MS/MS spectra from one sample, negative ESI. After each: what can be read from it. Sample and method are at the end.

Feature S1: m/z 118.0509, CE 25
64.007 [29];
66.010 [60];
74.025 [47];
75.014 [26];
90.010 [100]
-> Likely formula C4H9NO3 ([M-H]-, ion C4H8NO3-). The spectrum may be mixed. Retention 4.6 min.

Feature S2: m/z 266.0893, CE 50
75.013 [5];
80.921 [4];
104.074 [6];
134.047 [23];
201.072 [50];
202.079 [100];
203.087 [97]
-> Ion formula probably C10H12N5O4-. Some main peaks are unassigned, so the spectrum may be mixed. Retention 4.7 min.

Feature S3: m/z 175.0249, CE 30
59.014 [100] C2H3O2-;
71.014 [42] C3H3O2-;
87.009 [50] C3H3O3- (C3H4O3 lost);
108.992 [41];
115.004 [82] C4H3O4- (C2H4O2 lost);
156.943 [41];
170.012 [32];
175.025 [48] C6H7O6- (precursor)
-> Ion formula probably C6H7O6-. Another ion of the same compound would help confirm this. The spectrum may be mixed. Retention 4.6 min.

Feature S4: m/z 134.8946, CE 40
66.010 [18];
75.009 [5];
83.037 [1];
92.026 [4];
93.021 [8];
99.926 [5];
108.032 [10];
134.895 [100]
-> Unassigned. Retention 4.6 min.

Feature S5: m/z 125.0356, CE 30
56.070 [8];
59.014 [100] C2H3O2- (C3H2N2 lost);
82.005 [11];
125.036 [28] C5H5N2O2- (precursor)
-> Likely formula C5H6N2O2 ([M-H]-, ion C5H5N2O2-). The spectrum may be mixed. Retention 4.6 min.

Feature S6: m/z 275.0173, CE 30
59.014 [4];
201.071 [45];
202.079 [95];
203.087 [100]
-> The ion is C6H12O10P-. Some main peaks are unassigned, so the spectrum may be mixed. The spectrum may be mixed. Retention 4.5 min.

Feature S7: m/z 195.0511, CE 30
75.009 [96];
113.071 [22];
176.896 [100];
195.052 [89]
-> Ion formula probably C6H11O7-. The spectrum may be mixed. Retention 4.6 min.

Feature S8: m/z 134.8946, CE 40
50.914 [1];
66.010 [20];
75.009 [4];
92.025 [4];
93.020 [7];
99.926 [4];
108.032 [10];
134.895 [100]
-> No annotation. Retention 4.7 min.

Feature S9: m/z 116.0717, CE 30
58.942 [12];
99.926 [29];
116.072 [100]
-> The ion is C5H10NO2-. This scan alone may not settle the call. The spectrum may be mixed. Retention 4.5 min.

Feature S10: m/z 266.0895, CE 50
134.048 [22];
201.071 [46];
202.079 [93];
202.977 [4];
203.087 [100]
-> Ion formula probably C10H12N5O4-. Some main peaks are unassigned, so the spectrum may be mixed. Retention 4.6 min.

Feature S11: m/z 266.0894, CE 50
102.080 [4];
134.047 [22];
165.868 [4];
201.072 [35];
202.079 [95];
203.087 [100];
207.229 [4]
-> Ion formula probably C10H12N5O4-. Some main peaks are unassigned, so the spectrum may be mixed. Retention 4.5 min.

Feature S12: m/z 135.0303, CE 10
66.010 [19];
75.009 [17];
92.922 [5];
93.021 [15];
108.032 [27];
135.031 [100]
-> The ion is C4H7O5-. The spectrum may be mixed. Retention 4.5 min.

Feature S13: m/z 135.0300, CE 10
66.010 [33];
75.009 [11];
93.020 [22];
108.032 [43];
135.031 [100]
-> The ion is C4H7O5-. The spectrum may be mixed. Retention 4.7 min.

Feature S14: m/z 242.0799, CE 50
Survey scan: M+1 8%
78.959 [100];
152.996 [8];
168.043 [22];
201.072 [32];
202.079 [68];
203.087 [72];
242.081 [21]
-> Ion formula probably C7H17NO6P-. This scan alone may not settle the call. Some main peaks are unassigned, so the spectrum may be mixed. Retention 4.7 min.

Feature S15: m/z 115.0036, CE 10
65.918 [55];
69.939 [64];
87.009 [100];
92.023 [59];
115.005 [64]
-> Likely formula C4H4O4 ([M-H]-, ion C4H3O4-). The spectrum may be mixed. Retention 4.5 min.

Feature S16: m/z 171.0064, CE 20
78.959 [100] O3P- (C3H8O3 lost);
89.024 [88] C3H5O3- (H3O3P lost)
-> Likely formula C3H9O6P ([M-H]-, ion C3H8O6P-). This scan alone may not settle the call. The spectrum may be mixed. Retention 4.7 min.
Ranked candidates for C3H9O6P [M-H]-: Glycerol 3-phosphate, O=P(O)(O)OCC(O)CO (0.30); Glycerol 2-phosphate, O=P(O)(O)OC(CO)CO (0.04); something else (0.66)

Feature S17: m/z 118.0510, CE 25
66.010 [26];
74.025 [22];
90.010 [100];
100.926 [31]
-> The ion is C4H8NO3-. The spectrum may be mixed. Retention 4.7 min.

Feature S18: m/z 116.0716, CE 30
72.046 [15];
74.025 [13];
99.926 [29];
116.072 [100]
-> Likely formula C5H11NO2 ([M-H]-, ion C5H10NO2-). Retention 4.6 min.

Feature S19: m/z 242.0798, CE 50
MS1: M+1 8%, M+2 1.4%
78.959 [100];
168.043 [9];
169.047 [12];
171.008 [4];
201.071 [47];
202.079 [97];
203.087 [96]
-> Likely formula C7H18NO6P ([M-H]-, ion C7H17NO6P-). Some main peaks are unassigned, so the spectrum may be mixed. Retention 4.6 min.

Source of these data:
Instrument: Thermo Orbitrap Exploris 120
Preparation in this study: 25 mg colon homogenized in 80% methanol, extracted at -20°C, dried, reconstituted; HILIC (Atlantis BEH Z-HILIC) LC-MS on Orbitrap Exploris 120, negative ESI, m/z 70-1050; pooled QC.
Study design: Intestinal epithelial cell-specific TIGAR knockout mice were compared with floxed control mice to test whether accumulation of 6-phosphogluconate and lactate seen in TIGAR-knockout cells is conserved in vivo. Colon tissue from three mice per genotype was analysed by untargeted metabolomics.
Run type: pooled QC
Method: QC scan range m/z 70-1050
Sample: material: Colon; chromatography: HILIC; Atlantis Premier BEH Z-HILIC Column (2.1 × 100 mm, 1.7 μm)
Project: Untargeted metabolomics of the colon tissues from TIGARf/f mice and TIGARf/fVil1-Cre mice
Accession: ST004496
